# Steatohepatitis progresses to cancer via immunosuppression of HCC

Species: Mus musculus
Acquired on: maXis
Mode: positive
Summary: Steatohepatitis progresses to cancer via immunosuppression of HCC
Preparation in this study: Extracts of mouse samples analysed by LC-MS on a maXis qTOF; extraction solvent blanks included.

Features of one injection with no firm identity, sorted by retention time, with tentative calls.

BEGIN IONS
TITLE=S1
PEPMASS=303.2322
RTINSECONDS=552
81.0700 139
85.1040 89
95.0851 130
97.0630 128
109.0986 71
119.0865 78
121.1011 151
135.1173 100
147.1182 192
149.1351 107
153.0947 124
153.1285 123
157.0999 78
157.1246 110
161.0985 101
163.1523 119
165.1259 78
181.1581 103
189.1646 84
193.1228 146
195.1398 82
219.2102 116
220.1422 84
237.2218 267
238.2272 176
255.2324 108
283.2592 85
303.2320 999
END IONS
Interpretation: The ion is C20H31O2+.

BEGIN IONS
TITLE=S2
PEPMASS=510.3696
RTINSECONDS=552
123.1169 46 C9H15+
142.0270 999 C2H9NO4P+
143.0295 28
147.1148 69
149.1335 37
161.1310 84
165.0941 29
165.1650 35
189.1604 27
203.1785 33
215.1766 47
217.1907 30
243.2077 28
247.2425 30
337.2036 42
338.3414 29
341.3044 57
365.2721 27
365.3179 59 C20H46O3P+
366.3265 36
369.3505 459 C27H45+
370.3539 164
374.2592 167
374.7592 106
375.2599 46
507.3714 47
508.3359 41
508.3773 72
END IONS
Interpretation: [M+H]+ of C29H52NO4P; probably CC(C)CCCC(C)C1CCC2C3CC=C4CC(OP(=O)(O)OCCN)CCC4(C)C3CCC12C or a near isomer. Class: Steroids and steroid derivatives.
Possible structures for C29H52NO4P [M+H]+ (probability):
CC(C)CCCC(C)C1CCC2C3CC=C4CC(OP(=O)(O)OCCN)CCC4(C)C3CCC12C (0.34)
none of these (0.66)

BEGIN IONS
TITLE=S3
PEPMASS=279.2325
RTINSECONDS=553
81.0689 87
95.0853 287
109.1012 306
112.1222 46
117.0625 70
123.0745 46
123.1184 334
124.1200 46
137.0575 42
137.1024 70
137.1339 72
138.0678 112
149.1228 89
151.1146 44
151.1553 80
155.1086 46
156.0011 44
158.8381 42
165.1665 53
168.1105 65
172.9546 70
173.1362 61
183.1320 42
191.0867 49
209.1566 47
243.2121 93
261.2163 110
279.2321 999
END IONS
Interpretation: The ion is C18H31O2+.

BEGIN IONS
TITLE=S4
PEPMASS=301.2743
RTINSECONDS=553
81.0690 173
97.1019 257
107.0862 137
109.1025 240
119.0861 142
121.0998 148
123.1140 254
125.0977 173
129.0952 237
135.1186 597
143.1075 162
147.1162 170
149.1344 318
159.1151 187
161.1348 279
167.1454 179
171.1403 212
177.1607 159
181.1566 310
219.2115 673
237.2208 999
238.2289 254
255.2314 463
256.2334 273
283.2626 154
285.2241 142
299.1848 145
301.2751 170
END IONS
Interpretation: The ion is C18H37O3+.

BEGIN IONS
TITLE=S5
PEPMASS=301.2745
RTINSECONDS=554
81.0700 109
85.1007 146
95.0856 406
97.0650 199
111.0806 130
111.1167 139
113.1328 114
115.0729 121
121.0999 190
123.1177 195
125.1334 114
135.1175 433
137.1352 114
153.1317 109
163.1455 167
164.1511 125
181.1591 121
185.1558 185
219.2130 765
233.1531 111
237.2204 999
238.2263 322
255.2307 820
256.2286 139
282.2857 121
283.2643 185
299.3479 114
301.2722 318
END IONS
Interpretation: The ion is C18H37O3+. A better scan would help confirm this.

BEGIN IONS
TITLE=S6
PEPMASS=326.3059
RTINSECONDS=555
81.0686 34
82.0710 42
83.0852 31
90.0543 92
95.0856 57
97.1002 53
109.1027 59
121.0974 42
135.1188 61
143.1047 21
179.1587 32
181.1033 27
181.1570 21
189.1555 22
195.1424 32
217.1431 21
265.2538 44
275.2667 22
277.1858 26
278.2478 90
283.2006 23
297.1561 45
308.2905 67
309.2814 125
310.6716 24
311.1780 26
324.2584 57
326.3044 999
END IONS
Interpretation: The ion is C20H40NO2+.

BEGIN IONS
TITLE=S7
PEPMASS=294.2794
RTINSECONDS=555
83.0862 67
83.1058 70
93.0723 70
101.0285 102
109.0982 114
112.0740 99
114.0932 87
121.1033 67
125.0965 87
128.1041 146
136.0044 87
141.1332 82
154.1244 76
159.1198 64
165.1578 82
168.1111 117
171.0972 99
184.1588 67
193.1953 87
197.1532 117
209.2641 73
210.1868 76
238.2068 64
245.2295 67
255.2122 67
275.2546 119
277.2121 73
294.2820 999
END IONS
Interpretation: Ion formula probably C19H36NO+.

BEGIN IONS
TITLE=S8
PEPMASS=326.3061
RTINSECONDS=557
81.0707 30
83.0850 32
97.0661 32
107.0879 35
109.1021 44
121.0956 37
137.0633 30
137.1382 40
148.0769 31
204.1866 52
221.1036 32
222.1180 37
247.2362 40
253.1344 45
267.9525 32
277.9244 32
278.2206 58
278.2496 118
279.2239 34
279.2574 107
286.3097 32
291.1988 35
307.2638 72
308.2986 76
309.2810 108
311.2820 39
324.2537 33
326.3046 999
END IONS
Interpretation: The ion is C20H40NO2+.

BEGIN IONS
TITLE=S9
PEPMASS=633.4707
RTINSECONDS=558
216.0695 32
319.2265 76
337.2357 744 C18H34NaO4+
338.2393 190
339.2505 29
457.3342 16
630.4365 59
631.3948 16
631.4351 33
633.4685 999 C36H66NaO7+ (precursor)
END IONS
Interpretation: Ion formula probably C36H66NaO7+.
Possible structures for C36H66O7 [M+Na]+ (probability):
CCCCCC=CCC(O)C(O)CCCCCCCC(=O)OC(CCCCCCCC(=O)O)C(O)CC=CCCCCC (in silico) (0.06)
CCCCCC=CCC(O)C(O)CCCCCCCC(=O)OC(CC=CCCCCC)C(O)CCCCCCCC(=O)O (in silico) (0.03)
CCCCCCC(O)CC=CCCCCCCC(O)C(=O)OC(CCCCCCC=CCC(O)CCCCCC)C(=O)O (in silico) (0.03)
none of these (0.88)

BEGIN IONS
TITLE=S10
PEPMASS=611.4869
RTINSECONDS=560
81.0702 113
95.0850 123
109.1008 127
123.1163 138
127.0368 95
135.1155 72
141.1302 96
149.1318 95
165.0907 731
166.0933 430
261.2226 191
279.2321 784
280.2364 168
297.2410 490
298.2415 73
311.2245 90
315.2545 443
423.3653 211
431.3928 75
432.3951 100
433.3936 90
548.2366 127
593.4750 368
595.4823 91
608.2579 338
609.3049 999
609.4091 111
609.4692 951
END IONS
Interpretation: Ion formula probably C36H67O7+. A better scan would help confirm this.

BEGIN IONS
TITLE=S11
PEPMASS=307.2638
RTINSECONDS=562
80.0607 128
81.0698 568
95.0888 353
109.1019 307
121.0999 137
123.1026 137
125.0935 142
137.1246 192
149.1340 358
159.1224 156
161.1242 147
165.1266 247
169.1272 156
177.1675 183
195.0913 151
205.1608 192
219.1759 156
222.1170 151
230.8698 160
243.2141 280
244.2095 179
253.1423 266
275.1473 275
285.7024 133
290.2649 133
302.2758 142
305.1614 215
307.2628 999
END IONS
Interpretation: The ion is C20H35O2+. Some main peaks are unassigned, so the spectrum may be mixed.

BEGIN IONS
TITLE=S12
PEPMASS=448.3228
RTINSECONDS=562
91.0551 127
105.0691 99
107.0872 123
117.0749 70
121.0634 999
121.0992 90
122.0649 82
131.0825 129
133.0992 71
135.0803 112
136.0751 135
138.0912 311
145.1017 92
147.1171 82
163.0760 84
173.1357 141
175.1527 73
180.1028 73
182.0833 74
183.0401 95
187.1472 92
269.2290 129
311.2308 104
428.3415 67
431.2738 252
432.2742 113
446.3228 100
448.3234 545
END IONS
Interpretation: Low-mass fragments fit 147.1171 C11H15+, 145.1017 C11H13+, 91.0551 C7H7+.

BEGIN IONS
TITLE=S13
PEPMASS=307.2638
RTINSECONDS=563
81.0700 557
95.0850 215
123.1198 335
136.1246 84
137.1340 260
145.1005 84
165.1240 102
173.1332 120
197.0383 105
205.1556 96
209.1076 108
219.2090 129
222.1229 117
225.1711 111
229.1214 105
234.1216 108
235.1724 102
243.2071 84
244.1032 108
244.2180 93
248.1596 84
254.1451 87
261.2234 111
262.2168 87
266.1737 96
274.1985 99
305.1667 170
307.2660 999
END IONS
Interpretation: The ion is C20H35O2+.

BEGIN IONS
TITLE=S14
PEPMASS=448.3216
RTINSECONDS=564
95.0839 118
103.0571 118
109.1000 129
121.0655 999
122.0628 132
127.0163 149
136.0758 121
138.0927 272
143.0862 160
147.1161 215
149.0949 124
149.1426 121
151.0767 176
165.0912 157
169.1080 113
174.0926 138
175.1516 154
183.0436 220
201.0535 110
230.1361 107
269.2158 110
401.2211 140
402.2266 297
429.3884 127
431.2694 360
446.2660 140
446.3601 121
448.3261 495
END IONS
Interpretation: Low-mass fragments fit 151.0767 C9H11O2+, 143.0862 C11H11+, 121.0655 C8H9O+.

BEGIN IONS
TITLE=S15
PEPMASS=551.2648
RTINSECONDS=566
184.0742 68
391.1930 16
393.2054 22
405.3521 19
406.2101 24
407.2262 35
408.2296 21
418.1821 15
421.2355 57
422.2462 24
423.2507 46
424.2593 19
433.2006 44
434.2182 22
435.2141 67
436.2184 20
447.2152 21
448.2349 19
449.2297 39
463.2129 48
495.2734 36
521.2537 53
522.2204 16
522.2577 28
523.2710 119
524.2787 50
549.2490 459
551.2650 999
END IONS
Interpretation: Tentative formulas, best first: C25H44O11P+ (score 0.22, explains 95%). Mass differences fit CO to 523.2710, CH2O to 521.2537.
